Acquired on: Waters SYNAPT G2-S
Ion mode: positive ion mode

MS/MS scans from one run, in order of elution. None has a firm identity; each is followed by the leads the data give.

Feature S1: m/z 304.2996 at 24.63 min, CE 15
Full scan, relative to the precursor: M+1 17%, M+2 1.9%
91.054 32 C7H7+
92.056 3
116.931 2
184.831 1
186.127 1
212.238 65 C14H30N+ loss of C7H8
213.240 20
241.211 2
259.797 2
304.300 100 precursor
Identity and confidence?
Likely Benzododecinium, CCCCCCCCCCCC[N+](C)(C)Cc1ccccc1 or a close isomer (C21H38N, [M]+). Class: Benzene and substituted derivatives. A better scan would help confirm this. (p = 0.88).
Structure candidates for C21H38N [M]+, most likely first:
0.88 Benzododecinium, CCCCCCCCCCCC[N+](C)(C)Cc1ccccc1
0.12 other

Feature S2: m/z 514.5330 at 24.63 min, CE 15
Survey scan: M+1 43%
91.054 5 C7H7+
112.897 2
226.256 2
240.268 23 C16H34N+
241.275 3
321.151 2
347.155 2
380.227 2
383.127 2
391.294 1
397.170 1
422.464 15
422.471 42 C29H60N+ loss of C7H8
423.473 13
424.481 1
433.212 1
468.156 2
514.535 100 precursor
Annotation?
Ion C36H68N+, likely [M]+ of C36H68N; structure open. (p = 0.74).
Structure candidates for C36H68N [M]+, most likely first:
0.38 benzyl-methyl-di(tetradecyl)azanium, CCCCCCCCCCCCCC[N+](C)(CCCCCCCCCCCCCC)Cc1ccccc1
0.62 other

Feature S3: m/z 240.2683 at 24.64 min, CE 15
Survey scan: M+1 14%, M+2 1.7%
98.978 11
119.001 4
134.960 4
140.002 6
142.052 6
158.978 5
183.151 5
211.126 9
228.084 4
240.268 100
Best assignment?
Best ion formula, uncertain: C16H34N+. Possibly formed in the source.

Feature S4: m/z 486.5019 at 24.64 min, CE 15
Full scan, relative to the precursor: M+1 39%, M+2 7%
58.065 2 C3H8N+
91.054 2
187.101 3
204.008 2
212.237 9 C14H30N+
240.268 10 C16H34N+
241.271 2
244.104 2
292.852 2
332.224 2
345.273 3
366.324 3
394.439 49 C27H56N+ loss of C7H8
395.443 17
396.394 2
422.399 2
431.445 2
486.503 100 precursor
Best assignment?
Ion C34H64N+, likely [M]+ of C34H64N; structure open. Class: Benzene and substituted derivatives. (p = 0.85).
Structure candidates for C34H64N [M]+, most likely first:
0.20 benzyl-methyl-di(tridecyl)azanium, CCCCCCCCCCCCC[N+](C)(CCCCCCCCCCCCC)Cc1ccccc1
0.15 CCCCCCCCCCCCCC[N+](C)(CCCCCCCCCCCC)Cc1ccccc1 (in silico)
0.65 other

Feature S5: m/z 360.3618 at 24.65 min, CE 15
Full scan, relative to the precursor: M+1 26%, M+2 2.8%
91.054 16 C7H7+
97.132 2
268.300 48 C18H38N+ loss of C7H8
269.303 14
360.362 100 precursor
What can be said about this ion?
Likely Cetalkonium, CCCCCCCCCCCCCCCC[N+](C)(C)Cc1ccccc1 or a close isomer (C25H46N, [M]+). Class: Benzene and substituted derivatives. (p = 0.80).
Structure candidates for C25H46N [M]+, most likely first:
0.80 Cetalkonium, CCCCCCCCCCCCCCCC[N+](C)(C)Cc1ccccc1
0.20 other

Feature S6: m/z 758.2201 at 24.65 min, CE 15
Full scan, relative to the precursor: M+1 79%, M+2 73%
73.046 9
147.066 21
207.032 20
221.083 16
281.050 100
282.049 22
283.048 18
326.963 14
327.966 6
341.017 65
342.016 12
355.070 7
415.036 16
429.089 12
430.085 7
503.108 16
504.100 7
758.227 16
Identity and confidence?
Likely siloxane background ion. (p = 0.95)

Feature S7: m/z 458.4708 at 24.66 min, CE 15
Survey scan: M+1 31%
91.052 4
121.067 2
196.108 1
198.220 3 C13H28N+
198.225 3
212.237 39 C14H30N+
213.233 1
213.240 8
213.245 3
243.259 4
246.102 1
260.138 1
338.998 2
366.409 48 C25H52N+ loss of C7H8
367.409 11
367.417 8
413.791 2
458.470 100 precursor
Which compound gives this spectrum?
Best ion formula, uncertain: C32H60N+. A better scan would help confirm this. (p = 0.72).
Structure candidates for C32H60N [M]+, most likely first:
0.24 benzyl-didodecyl-methylazanium, CCCCCCCCCCCC[N+](C)(CCCCCCCCCCCC)Cc1ccccc1
0.76 other

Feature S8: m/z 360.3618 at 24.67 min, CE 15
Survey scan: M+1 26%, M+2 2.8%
91.055 16 C7H7+
92.058 1
268.300 45 C18H38N+ loss of C7H8
269.299 4
269.306 3
270.310 1
326.983 1
360.362 100 precursor
What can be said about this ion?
Likely Cetalkonium, CCCCCCCCCCCCCCCC[N+](C)(C)Cc1ccccc1 or a close isomer (C25H46N, [M]+). Class: Benzene and substituted derivatives. (p = 0.79).
Structure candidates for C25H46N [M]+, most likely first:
0.79 Cetalkonium, CCCCCCCCCCCCCCCC[N+](C)(C)Cc1ccccc1
0.21 other

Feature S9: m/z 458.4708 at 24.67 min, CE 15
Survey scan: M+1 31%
58.063 1
58.066 2
160.110 1
165.089 2
198.222 3 C13H28N+
212.237 16 C14H30N+
213.243 3
219.091 2
320.958 1
366.409 54 C25H52N+ loss of C7H8
367.408 19
368.419 2
400.173 2
428.144 1
428.748 3
432.218 1
435.268 2
458.472 100 precursor
Identity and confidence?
Ion C32H60N+, likely [M]+ of C32H60N; structure open. (p = 0.74).
Structure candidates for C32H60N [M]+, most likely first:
0.38 benzyl-didodecyl-methylazanium, CCCCCCCCCCCC[N+](C)(CCCCCCCCCCCC)Cc1ccccc1
0.62 other

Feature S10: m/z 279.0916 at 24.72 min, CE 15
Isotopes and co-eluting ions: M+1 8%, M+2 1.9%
77.039 10
88.070 16
122.062 4
128.061 12
129.069 7
153.068 10
154.071 6
160.093 4
168.058 5
171.079 4
173.048 7
173.052 13
177.089 9
201.045 100 C12H10OP+ loss of C6H6
201.054 13
229.141 5
237.107 4
279.093 57 precursor
Annotation?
Tentatively Triphenylphosphine oxide, O=P(c1ccccc1)(c1ccccc1)c1ccccc1 (C18H15OP, [M+H]+). Class: Benzene and substituted derivatives. (p = 0.62).
Structure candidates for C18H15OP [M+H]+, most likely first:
0.62 Triphenylphosphine oxide, O=P(c1ccccc1)(c1ccccc1)c1ccccc1
0.38 other

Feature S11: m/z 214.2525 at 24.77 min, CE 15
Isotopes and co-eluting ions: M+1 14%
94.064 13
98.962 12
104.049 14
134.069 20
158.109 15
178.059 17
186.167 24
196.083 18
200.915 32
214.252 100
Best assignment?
Best ion formula, uncertain: C14H32N+. Much of the strong signal is not assigned to this ion.

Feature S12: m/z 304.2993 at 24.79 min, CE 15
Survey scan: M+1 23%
91.054 35 C7H7+
92.059 5
95.084 3 C7H11+
104.962 2
124.890 1
170.098 4
202.081 2
212.237 52 C14H30N+ loss of C7H8
213.239 11
226.027 3
246.873 2
250.966 5
265.148 2
268.132 2
274.912 2
282.277 3
288.863 2
304.300 100 precursor
Annotation?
Likely Benzododecinium, CCCCCCCCCCCC[N+](C)(C)Cc1ccccc1 or a close isomer (C21H38N, [M]+). Class: Benzene and substituted derivatives. A better scan would help confirm this. (p = 0.88).
Structure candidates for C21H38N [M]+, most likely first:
0.88 Benzododecinium, CCCCCCCCCCCC[N+](C)(C)Cc1ccccc1
0.12 other

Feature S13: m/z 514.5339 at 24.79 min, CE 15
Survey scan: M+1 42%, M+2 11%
226.255 2
239.092 1
240.268 23 C16H34N+
241.269 5
252.119 1
254.097 1
255.107 1
318.669 1
342.090 1
344.223 1
348.149 1
422.472 39 C29H60N+ loss of C7H8
423.474 16
424.000 2
424.473 2
487.376 1
505.146 2
514.533 100 precursor
What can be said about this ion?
Best ion formula, uncertain: C36H68N+. A better scan would help confirm this. (p = 0.72).
Structure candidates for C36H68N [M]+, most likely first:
0.24 benzyl-methyl-di(tetradecyl)azanium, CCCCCCCCCCCCCC[N+](C)(CCCCCCCCCCCCCC)Cc1ccccc1
0.76 other

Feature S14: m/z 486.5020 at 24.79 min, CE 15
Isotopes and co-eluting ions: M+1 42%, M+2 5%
58.064 1 C3H8N+
170.170 2
212.240 6
240.270 10 C16H34N+
241.273 3
242.246 2
260.119 2
331.065 2
369.076 2
394.440 32 C27H56N+ loss of C7H8
395.440 6
396.449 3
397.388 1
401.980 2
403.924 2
415.016 2
432.435 2
486.501 100 precursor
Identity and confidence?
Ion C34H64N+, likely [M]+ of C34H64N; structure open. Class: Benzene and substituted derivatives. A better scan would help confirm this. (p = 0.83).
Structure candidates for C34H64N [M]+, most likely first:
0.16 benzyl-methyl-di(tridecyl)azanium, CCCCCCCCCCCCC[N+](C)(CCCCCCCCCCCCC)Cc1ccccc1
0.12 CCCCCCCCCCCCCC[N+](C)(CCCCCCCCCCCC)Cc1ccccc1 (in silico)
0.72 other

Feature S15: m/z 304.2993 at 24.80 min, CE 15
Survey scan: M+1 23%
58.086 2
65.040 2
91.055 48 C7H7+
91.096 2
92.058 3
133.031 2
194.999 2
199.109 2
212.238 61 C14H30N+ loss of C7H8
213.242 16
229.092 1
265.014 2
304.301 100 precursor
Identity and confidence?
[M]+ of C21H38N; a weak lead is Benzododecinium, CCCCCCCCCCCC[N+](C)(C)Cc1ccccc1 or something close to it. Class: Benzene and substituted derivatives. (p = 0.64).
Structure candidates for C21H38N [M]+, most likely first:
0.64 Benzododecinium, CCCCCCCCCCCC[N+](C)(C)Cc1ccccc1
0.36 other

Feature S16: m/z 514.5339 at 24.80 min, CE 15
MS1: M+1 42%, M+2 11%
91.055 2 C7H7+
226.254 1
227.258 2
240.169 1
240.269 23 C16H34N+
241.271 2
255.099 1
268.301 1
301.130 1
316.299 1
339.715 1
389.365 2
422.470 34 C29H60N+ loss of C7H8
422.975 1
423.473 13
425.480 1
439.212 1
514.534 100 precursor
What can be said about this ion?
[M]+ of C36H68N; a weak lead is benzyl-methyl-di(tetradecyl)azanium, CCCCCCCCCCCCCC[N+](C)(CCCCCCCCCCCCCC)Cc1ccccc1 or something close to it. Class: Benzene and substituted derivatives. (p = 0.51).
Structure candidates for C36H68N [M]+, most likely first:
0.37 benzyl-methyl-di(tetradecyl)azanium, CCCCCCCCCCCCCC[N+](C)(CCCCCCCCCCCCCC)Cc1ccccc1
0.05 CCCCCCCCCCCCCCC[N+](C)(CCCCCCCCCCCCC)Cc1ccccc1 (in silico)
0.58 other

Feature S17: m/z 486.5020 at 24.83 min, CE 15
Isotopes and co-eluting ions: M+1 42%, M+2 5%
91.053 6 C7H7+
91.056 3
155.082 5
212.235 12 C14H30N+
213.242 7
227.255 3
240.264 17
240.270 12 C16H34N+
291.285 3
324.025 5
372.157 5
394.437 92 C27H56N+ loss of C7H8
395.430 4
395.438 15
404.239 4
448.237 3
486.495 72
486.505 100 precursor
Best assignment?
Best ion formula, uncertain: C34H64N+. A better scan would help confirm this. (p = 0.72).
Structure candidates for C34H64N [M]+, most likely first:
0.12 benzyl-dimethyl-pentacosylazanium, CCCCCCCCCCCCCCCCCCCCCCCCC[N+](C)(C)Cc1ccccc1
0.06 benzyl-methyl-di(tridecyl)azanium, CCCCCCCCCCCCC[N+](C)(CCCCCCCCCCCCC)Cc1ccccc1
0.82 other

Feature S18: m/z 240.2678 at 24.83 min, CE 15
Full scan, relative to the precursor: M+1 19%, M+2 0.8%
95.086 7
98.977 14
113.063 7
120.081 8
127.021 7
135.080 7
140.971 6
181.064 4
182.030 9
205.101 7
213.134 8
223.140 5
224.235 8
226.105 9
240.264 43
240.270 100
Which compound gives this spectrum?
Best ion formula, uncertain: C16H34N+. Possibly formed in the source.

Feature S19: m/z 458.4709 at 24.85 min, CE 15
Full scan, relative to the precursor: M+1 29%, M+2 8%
58.066 5 C3H8N+
91.056 2
212.236 41 C14H30N+
213.243 5
220.838 1
235.898 2
277.170 2
304.289 2
357.674 1
366.409 59 C25H52N+ loss of C7H8
367.391 2
367.410 11
368.456 2
435.294 3
440.210 2
440.778 2
455.297 2
458.471 100 precursor
What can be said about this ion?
Best ion formula, uncertain: C32H60N+. A better scan would help confirm this. (p = 0.72).
Structure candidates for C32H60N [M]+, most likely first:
0.24 benzyl-didodecyl-methylazanium, CCCCCCCCCCCC[N+](C)(CCCCCCCCCCCC)Cc1ccccc1
0.76 other

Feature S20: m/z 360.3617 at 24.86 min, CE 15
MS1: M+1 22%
58.065 1
69.034 1
91.054 16 C7H7+
92.057 1
268.299 41 C18H38N+ loss of C7H8
269.303 12
360.362 100 precursor
Which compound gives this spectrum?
Likely Cetalkonium, CCCCCCCCCCCCCCCC[N+](C)(C)Cc1ccccc1 or a close isomer (C25H46N, [M]+). Class: Benzene and substituted derivatives. (p = 0.80).
Structure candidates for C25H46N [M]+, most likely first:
0.80 Cetalkonium, CCCCCCCCCCCCCCCC[N+](C)(C)Cc1ccccc1
0.20 other

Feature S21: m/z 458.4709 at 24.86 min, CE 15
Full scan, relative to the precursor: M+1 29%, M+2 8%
66.964 2
91.053 3 C7H7+
92.058 2
135.078 2
198.218 2
198.226 2
201.837 1
212.238 26 C14H30N+
213.243 7
222.251 1
290.290 1
341.021 2
366.409 50 C25H52N+ loss of C7H8
367.409 9
368.097 1
368.419 3 C25H54N+ loss of C7H6
425.402 2
458.470 100 precursor
What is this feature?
Best ion formula, uncertain: C32H60N+. A better scan would help confirm this. (p = 0.72).
Structure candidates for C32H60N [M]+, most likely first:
0.24 benzyl-didodecyl-methylazanium, CCCCCCCCCCCC[N+](C)(CCCCCCCCCCCC)Cc1ccccc1
0.76 other

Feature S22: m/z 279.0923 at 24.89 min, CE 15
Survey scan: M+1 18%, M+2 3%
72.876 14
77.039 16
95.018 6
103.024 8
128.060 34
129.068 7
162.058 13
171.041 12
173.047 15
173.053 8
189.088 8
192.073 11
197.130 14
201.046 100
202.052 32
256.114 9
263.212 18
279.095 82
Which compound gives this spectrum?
Tentatively Triphenylphosphine oxide, O=P(c1ccccc1)(c1ccccc1)c1ccccc1 (C18H15OP, [M+H]+).

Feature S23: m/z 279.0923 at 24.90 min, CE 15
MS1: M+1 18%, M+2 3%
96.066 4
108.081 3
153.068 3
158.983 9
171.036 11
173.051 11
174.055 4
183.036 12
184.035 7
184.095 4
201.047 100 C12H10OP+ loss of C6H6
202.047 7
212.123 4
217.083 4
220.172 5
234.187 5
265.021 13
279.092 25 precursor
Which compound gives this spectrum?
Tentatively Triphenylphosphine oxide, O=P(c1ccccc1)(c1ccccc1)c1ccccc1 (C18H15OP, [M+H]+). Class: Benzene and substituted derivatives. (p = 0.62).
Structure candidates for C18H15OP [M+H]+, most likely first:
0.62 Triphenylphosphine oxide, O=P(c1ccccc1)(c1ccccc1)c1ccccc1
0.38 other

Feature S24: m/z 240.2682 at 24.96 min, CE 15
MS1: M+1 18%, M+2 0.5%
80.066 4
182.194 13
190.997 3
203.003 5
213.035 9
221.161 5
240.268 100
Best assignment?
Best ion formula, uncertain: C16H34N+. Possibly formed in the source.

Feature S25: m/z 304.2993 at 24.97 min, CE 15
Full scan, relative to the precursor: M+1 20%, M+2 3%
91.055 24 C7H7+
104.051 1
150.092 1
171.078 1
175.123 2
177.981 2
212.237 52 C14H30N+ loss of C7H8
213.239 10
260.202 2
267.024 1
304.300 100 precursor
What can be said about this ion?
Likely Benzododecinium, CCCCCCCCCCCC[N+](C)(C)Cc1ccccc1 or a close isomer (C21H38N, [M]+). Class: Benzene and substituted derivatives. A better scan would help confirm this. (p = 0.88).
Structure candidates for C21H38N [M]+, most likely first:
0.88 Benzododecinium, CCCCCCCCCCCC[N+](C)(C)Cc1ccccc1
0.12 other
